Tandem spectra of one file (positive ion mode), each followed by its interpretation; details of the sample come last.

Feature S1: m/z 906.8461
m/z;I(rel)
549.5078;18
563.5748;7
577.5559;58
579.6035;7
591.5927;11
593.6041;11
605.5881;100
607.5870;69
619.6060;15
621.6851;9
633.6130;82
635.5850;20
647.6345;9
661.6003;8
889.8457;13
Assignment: Ion formula C57H112NO6+; adduct and structure open. Likely class: Glycerolipids. Observed at 29.6 min.
Peak formulas, by exact mass: m/z 563.5748 C38H75O2+; m/z 577.5559 C38H73O3+; m/z 579.6035 C39H79O2+; m/z 633.6130 C42H81O3+; m/z 647.6345 C43H83O3+

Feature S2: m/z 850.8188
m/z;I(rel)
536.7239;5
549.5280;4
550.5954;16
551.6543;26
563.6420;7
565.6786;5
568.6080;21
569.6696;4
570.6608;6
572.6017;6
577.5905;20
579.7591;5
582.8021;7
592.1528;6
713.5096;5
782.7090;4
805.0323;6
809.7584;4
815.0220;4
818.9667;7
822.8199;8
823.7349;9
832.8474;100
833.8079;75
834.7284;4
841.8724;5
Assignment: Best ion formula, uncertain: C54H108NO5+. This scan alone may not settle the call. Observed at 29.6 min.

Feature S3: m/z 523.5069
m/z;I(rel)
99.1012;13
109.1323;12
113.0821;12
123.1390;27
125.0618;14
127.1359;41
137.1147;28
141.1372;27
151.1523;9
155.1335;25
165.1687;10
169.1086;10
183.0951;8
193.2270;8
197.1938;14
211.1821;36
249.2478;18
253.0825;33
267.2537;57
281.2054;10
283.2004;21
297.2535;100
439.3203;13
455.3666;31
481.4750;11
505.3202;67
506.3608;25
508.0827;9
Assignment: Best ion formula, uncertain: C34H67O3+. This scan alone may not settle the call. Observed at 29.5 min.

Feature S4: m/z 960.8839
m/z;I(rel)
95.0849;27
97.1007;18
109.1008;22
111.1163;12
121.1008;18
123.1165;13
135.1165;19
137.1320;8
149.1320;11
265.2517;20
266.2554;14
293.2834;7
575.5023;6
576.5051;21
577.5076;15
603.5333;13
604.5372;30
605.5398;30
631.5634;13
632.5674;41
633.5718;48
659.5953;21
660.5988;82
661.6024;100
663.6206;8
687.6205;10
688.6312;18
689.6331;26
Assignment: Best ion formula, uncertain: C61H116NO6+. What was isolated is the M+2 isotope of that ion. Observed at 29.5 min.

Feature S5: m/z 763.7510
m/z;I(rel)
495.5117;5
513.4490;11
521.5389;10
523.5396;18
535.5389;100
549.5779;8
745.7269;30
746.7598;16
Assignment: Best ion formula, uncertain: C50H99O4+. This scan alone may not settle the call. Some main peaks are unassigned, so the spectrum may be mixed. Observed at 29.5 min.

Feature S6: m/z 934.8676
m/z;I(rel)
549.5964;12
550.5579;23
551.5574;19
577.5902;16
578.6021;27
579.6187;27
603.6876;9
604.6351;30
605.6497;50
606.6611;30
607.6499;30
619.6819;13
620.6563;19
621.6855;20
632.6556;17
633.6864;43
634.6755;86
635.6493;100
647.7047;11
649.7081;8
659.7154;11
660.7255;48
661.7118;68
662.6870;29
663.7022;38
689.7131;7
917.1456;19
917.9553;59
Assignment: Ion formula C59H114NO6+; adduct and structure open. What was isolated is the M+2 isotope of that ion. Observed at 29.6 min.

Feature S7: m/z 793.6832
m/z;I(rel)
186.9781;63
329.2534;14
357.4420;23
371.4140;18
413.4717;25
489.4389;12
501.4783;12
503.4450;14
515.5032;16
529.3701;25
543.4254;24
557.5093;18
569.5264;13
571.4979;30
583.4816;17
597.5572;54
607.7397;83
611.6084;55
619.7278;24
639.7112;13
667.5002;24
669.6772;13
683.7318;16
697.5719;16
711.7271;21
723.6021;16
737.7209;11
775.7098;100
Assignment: Ion formula C56H89O2+; adduct and structure open. This scan alone may not settle the call. Some main peaks are unassigned, so the spectrum may be mixed. Observed at 29.5 min.

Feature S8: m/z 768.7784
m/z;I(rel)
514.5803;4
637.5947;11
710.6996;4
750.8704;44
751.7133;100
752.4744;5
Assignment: Best ion formula, uncertain: C49H102NO4+. This ion alone may not settle the call. Observed at 29.5 min.

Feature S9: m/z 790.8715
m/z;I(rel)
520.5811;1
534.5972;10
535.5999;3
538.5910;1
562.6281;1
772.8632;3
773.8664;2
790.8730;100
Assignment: [M+H]+ of C54H111NO; a weak lead is N,N-dioctadecyloctadecan-1-amine oxide, CCCCCCCCCCCCCCCCCC[N+]([O-])(CCCCCCCCCCCCCCCCCC)CCCCCCCCCCCCCCCCCC or something close to it. Observed at 29.9 min.
Peak formulas, by exact mass: m/z 520.5811 C36H74N+; m/z 534.5972 C37H76N+; m/z 538.5910 C36H76NO+; m/z 562.6281 C39H80N+; m/z 772.8632 C54H110N+ (loss of H2O); m/z 790.8730 C54H112NO+ (precursor)
Ranked candidates for C54H111NO [M+H]+: 0.60 N,N-dioctadecyloctadecan-1-amine oxide, CCCCCCCCCCCCCCCCCC[N+]([O-])(CCCCCCCCCCCCCCCCCC)CCCCCCCCCCCCCCCCCC; 0.40 something else

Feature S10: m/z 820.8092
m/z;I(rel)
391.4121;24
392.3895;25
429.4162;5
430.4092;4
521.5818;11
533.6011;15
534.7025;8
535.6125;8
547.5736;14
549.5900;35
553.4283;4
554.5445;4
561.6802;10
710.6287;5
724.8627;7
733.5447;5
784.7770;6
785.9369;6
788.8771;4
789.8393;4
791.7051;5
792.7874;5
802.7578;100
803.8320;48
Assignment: Ion formula C53H106NO4+; adduct and structure open. This scan alone may not settle the call. Observed at 30.0 min.

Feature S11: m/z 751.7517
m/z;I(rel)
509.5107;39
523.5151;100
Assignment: Best ion formula, uncertain: C49H99O4+. This scan alone may not settle the call. Some main peaks are unassigned, so the spectrum may be mixed. Observed at 29.5 min.

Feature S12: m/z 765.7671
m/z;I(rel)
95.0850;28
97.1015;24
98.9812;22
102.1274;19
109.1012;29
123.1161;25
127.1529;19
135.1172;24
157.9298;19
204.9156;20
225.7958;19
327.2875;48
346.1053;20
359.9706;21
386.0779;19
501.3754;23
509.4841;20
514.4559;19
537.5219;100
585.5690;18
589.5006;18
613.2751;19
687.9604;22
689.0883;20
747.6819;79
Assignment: Best ion formula, uncertain: C50H101O4+. This scan alone may not settle the call. Observed at 29.8 min.

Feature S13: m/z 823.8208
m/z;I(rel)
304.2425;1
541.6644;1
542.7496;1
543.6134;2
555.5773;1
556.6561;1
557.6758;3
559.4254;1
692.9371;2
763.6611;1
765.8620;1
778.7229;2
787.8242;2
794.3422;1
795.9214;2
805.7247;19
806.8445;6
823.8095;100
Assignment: Best ion formula, uncertain: C52H107N2O4+. This scan alone may not settle the call. Observed at 29.9 min.

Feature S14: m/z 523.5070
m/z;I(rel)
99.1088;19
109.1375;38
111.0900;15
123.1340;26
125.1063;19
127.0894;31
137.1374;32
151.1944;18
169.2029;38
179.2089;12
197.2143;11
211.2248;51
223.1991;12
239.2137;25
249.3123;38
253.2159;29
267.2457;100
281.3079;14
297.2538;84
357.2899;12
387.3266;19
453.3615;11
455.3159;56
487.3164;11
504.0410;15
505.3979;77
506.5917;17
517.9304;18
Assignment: Best ion formula, uncertain: C34H67O3+. This scan alone may not settle the call. Observed at 29.8 min.

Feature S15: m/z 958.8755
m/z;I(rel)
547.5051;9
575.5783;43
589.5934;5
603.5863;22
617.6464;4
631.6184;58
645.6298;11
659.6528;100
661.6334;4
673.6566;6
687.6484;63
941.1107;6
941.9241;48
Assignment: Ion formula C61H116NO6+; adduct and structure open. This scan alone may not settle the call. Observed at 29.4 min.

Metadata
Source given for the study: soil microbial community
Mass spectrometer: LTQ Orbitrap Velos Pro
Time: 20 min after wet-up
Method: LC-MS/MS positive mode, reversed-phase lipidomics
Material: arid grassland soil
Treatment: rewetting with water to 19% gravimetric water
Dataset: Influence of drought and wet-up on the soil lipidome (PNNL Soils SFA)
Tags: soil lipidomics, drought, wet-up
